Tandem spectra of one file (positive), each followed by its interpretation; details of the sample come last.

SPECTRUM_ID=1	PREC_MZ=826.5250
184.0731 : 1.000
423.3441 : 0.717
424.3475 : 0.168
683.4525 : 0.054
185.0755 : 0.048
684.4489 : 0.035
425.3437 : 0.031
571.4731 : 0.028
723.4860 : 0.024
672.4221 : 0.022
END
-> Assigned ions: 683.4525 C41H63O8+, 423.3441 C26H47O4+, 184.0731 C5H15NO4P+. Tentatively CCC=CCC=CCC=CCCCCCCCC(=O)OCC(COP(=O)([O-])OCC[N+](C)(C)C)OC(=O)CC=CCC1C(O)CC(O)C1C=CC(O)CCCCC or a related isomer (C44H76NO11P, [M+H]+). Class: Glycerophospholipids. Eluted at 9.2 min.

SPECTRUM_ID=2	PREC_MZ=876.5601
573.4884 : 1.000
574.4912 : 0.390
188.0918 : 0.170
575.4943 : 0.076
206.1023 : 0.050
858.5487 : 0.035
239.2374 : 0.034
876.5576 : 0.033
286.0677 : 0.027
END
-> Tentative composition C45H83NO13P+. Another ion of the same compound would help confirm this. Eluted at 10.1 min.

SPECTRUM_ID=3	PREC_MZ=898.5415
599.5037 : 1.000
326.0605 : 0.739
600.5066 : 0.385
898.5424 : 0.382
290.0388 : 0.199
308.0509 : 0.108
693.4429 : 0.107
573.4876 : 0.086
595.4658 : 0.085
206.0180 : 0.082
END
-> Tentative composition C45H82NNaO13P+. Another ion of the same compound would help confirm this. Eluted at 10.2 min.

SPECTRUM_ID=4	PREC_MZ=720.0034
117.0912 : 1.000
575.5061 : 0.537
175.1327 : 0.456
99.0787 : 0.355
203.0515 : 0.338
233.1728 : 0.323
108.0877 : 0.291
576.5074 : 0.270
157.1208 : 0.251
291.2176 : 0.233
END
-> Small ions: 117.0912 C6H13O2+. Formula: undetermined. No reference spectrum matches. Eluted at 10.3 min.

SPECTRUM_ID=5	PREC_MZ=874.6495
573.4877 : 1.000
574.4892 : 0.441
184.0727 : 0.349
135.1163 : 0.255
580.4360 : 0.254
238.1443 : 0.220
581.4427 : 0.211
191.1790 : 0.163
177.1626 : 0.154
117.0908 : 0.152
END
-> Small ions: 135.1163 C10H15+, 117.0908 C6H13O2+. Formula: undetermined. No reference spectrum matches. Eluted at 10.4 min.

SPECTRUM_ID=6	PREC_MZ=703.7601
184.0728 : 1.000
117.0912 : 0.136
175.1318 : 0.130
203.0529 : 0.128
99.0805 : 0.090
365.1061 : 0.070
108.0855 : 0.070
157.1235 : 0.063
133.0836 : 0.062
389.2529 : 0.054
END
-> Small ions: 117.0912 C6H13O2+, 99.0805 C6H11O+. Formula: undetermined. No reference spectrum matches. Eluted at 10.5 min.

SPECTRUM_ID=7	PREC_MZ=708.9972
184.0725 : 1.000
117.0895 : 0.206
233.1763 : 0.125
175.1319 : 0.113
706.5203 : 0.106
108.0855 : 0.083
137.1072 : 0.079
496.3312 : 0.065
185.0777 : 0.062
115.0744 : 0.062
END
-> Small ions: 137.1072 C8H13N2+. Formula: undetermined. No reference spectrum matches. Eluted at 10.5 min.

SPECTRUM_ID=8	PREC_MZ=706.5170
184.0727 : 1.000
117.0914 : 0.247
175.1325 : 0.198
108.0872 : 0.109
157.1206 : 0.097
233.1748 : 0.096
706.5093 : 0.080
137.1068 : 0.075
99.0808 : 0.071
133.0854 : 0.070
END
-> Small ions: 137.1068 C8H13N2+, 117.0914 C6H13O2+, 99.0808 C6H11O+. Formula: undetermined. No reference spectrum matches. Eluted at 10.5 min.

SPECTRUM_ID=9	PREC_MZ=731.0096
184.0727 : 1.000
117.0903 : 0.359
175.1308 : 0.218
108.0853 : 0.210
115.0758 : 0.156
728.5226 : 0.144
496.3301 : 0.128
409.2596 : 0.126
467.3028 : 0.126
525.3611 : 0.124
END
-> Small ions: 115.0758 C6H11O2+. Formula: undetermined. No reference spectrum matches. Eluted at 10.6 min.

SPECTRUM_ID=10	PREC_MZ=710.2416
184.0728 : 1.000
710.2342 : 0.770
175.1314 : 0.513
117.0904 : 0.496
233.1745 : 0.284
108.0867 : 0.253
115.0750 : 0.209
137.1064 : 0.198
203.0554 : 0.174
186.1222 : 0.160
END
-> Small ions: 137.1064 C8H13N2+. Formula: undetermined. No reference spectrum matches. Eluted at 10.6 min.

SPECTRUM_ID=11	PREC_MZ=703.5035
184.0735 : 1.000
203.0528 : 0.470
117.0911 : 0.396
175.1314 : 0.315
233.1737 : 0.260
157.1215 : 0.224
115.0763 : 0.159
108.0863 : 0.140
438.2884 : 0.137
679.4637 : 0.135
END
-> Small ions: 117.0911 C6H13O2+. Formula: undetermined. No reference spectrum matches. Eluted at 10.6 min.

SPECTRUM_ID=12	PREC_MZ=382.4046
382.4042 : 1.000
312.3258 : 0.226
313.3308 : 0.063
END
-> [M+H]+ of C25H51NO; probably amylamine-C20:0, CCCCCCCCCCCCCCCCCCCC(=O)NCCCCC or a near isomer. Eluted at 10.6 min.
Chance of each structure for C25H51NO [M+H]+: amylamine-C20:0, CCCCCCCCCCCCCCCCCCCC(=O)NCCCCC 23% | CCCCCCCCCCCCCCCCCCCC(=O)NCC(C)CC (in silico) 5% | CCCCCCCCCCCCCCCCCCCC(=O)NCCC(C)C (in silico) 3% | none of these 69%

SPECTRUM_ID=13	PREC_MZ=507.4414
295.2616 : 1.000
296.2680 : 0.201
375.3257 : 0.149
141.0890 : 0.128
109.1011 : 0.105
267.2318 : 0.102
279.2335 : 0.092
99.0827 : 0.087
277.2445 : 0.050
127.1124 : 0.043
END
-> Tentative composition C32H59O4+. Eluted at 10.7 min.

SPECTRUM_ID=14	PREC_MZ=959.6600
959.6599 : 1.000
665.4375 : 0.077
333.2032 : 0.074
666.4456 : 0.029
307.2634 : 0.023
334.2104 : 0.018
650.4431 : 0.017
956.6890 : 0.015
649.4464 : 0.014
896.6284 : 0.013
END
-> Formula: undetermined. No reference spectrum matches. Eluted at 10.9 min.

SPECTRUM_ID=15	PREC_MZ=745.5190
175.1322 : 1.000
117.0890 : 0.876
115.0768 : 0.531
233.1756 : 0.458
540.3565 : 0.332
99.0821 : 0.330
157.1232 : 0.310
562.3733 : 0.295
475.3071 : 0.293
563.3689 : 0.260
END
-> Formula: undetermined. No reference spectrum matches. Eluted at 11.0 min.

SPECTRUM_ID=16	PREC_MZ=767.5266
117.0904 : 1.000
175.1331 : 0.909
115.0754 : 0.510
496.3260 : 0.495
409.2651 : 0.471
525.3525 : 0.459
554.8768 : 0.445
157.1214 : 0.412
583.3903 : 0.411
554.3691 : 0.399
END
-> Small ions: 115.0754 C6H11O2+. Formula: undetermined. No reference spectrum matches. Eluted at 11.0 min.

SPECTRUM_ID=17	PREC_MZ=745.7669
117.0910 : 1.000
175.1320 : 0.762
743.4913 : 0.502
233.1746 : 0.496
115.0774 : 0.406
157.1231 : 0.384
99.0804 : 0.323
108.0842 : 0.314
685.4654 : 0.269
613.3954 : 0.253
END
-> Small ions: 117.0910 C6H13O2+, 99.0804 C6H11O+. Formula: undetermined. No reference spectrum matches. Eluted at 11.0 min.

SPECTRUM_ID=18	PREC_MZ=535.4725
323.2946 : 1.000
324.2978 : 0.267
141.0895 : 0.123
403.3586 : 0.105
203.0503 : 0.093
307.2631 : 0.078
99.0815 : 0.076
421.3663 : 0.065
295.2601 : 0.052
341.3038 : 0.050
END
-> Tentative formulas, best first: C34H63O4+ (score 0.26, explains 35%). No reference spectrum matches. Eluted at 11.2 min.

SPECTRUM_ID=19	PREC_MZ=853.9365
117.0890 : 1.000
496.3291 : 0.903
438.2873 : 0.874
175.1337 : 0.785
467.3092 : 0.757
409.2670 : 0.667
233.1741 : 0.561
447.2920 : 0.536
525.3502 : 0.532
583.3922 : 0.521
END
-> Formula: undetermined. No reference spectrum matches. Eluted at 11.2 min.

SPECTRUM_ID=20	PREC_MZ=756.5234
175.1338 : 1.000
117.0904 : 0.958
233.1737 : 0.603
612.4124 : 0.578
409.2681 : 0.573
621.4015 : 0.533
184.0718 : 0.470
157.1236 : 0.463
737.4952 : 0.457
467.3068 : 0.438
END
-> Formula: undetermined. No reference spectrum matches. Eluted at 11.2 min.

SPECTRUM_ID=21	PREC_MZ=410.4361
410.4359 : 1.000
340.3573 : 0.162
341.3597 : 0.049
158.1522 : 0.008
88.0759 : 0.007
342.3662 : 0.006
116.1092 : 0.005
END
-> Likely formula C27H55NO ([M+H]+, ion C27H56NO+). Eluted at 11.2 min.
Chance of each structure for C27H55NO [M+H]+: N-[(2R)-2-methylbutyl]docosanamide, CCCCCCCCCCCCCCCCCCCCCC(=O)NCC(C)CC 14% | N-pentyldocosanamide, CCCCCCCCCCCCCCCCCCCCCC(=O)NCCCCC 8% | CCCCCCCCCCCCCCCCCCCCCC(=O)NCCC(C)C (in silico) 4% | none of these 74%

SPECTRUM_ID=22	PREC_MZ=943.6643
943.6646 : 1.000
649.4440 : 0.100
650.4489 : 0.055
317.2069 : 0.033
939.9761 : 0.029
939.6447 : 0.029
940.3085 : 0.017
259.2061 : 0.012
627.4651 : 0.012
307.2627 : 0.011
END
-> Formula: undetermined. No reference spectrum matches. Eluted at 11.3 min.

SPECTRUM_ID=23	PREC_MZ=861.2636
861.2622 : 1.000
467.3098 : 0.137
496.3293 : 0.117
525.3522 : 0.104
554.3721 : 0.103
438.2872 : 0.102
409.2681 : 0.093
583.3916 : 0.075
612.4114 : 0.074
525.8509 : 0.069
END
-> Formula: undetermined. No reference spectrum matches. Eluted at 11.3 min.

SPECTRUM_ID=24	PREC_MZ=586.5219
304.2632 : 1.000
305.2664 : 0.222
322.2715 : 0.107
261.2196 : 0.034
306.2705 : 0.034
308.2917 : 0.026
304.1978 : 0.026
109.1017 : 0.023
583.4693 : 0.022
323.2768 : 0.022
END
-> Tentative composition C38H68NO3+. This scan alone may not settle the call. Eluted at 11.4 min.
Chance of each structure for C38H67NO3 [M+H]+: CCCCCC=CCC=CCCCCCCCC(=O)NCCOC(=O)CCCCCCCC=CCC=CCCCCC (in silico) 11% | CCCCCC=CCC=CCCCCCCCC(=O)N(CCO)C(=O)CCCCCCCC=CCC=CCCCCC 9% | none of these 80%

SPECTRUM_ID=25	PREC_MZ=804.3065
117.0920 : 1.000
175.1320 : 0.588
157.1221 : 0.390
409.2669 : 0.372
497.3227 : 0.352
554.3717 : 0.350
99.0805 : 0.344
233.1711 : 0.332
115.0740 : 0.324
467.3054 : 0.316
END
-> Small ions: 157.1221 C9H17O2+, 99.0805 C6H11O+. Formula: undetermined. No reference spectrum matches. Eluted at 11.5 min.

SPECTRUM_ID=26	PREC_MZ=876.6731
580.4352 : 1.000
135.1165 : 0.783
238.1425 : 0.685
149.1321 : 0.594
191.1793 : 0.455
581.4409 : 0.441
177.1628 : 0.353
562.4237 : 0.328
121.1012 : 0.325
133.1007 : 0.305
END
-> Small ions: 149.1321 C11H17+, 135.1165 C10H15+, 133.1007 C10H13+, 121.1012 C9H13+. Formula: undetermined. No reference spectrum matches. Eluted at 11.5 min.

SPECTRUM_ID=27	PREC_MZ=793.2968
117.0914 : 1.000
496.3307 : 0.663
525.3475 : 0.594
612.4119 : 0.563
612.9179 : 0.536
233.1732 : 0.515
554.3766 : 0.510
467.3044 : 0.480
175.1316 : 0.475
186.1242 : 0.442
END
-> Small ions: 117.0914 C6H13O2+. Formula: undetermined. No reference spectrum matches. Eluted at 12.0 min.

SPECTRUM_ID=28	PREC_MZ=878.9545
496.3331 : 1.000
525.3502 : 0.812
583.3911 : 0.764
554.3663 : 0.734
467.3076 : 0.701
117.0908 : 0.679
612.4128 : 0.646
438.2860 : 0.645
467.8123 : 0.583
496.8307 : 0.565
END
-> Small ions: 117.0908 C6H13O2+. Formula: undetermined. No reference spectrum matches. Eluted at 12.1 min.

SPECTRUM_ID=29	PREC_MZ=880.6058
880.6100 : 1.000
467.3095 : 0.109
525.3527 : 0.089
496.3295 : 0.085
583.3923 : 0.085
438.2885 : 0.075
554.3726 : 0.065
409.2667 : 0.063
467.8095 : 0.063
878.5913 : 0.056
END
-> Formula: undetermined. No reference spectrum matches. Eluted at 12.6 min.

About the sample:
Source given for the study: food metagenome
Instrument: maXis
Preparation in this study: Ethanol extraction of food samples; C18 reversed-phase UHPLC on a Bruker maXis Impact, positive-mode LC-MS/MS.
Sample: material: pine nuts from club med salad; food group: Pine_nuts_Pignolias; method: C18 RP-UHPLC, positive mode, maXis Impact; extract: ethanol
Data set: GFOP - Food - Plate15 grain
Tags: Global FoodOmics, GFOP, food, grain, metabolome, microbiome
MassIVE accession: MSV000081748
